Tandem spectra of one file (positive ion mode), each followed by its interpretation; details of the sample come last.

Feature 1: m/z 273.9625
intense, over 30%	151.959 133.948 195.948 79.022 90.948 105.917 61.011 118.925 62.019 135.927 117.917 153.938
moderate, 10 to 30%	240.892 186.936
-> Reads as inorganic or metal-containing ion. RT 1.7 min.

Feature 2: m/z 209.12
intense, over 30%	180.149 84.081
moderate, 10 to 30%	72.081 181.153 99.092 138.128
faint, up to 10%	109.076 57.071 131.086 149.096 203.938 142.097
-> Formula: undetermined. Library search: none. RT 1.7 min.

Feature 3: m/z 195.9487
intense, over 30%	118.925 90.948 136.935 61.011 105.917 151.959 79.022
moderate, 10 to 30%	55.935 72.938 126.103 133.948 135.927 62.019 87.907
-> Reads as inorganic or metal-containing ion. RT 1.7 min.

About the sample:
Sample origin: Euphorbiaceae
Acquired on: Q-Exactive Plus
Preparation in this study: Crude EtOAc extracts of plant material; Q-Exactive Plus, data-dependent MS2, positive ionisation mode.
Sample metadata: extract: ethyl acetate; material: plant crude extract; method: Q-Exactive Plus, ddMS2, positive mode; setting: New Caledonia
Dataset: New Caledonian Euphorbiaceae part1
Tags: euphorbiaceae, new-caledonia
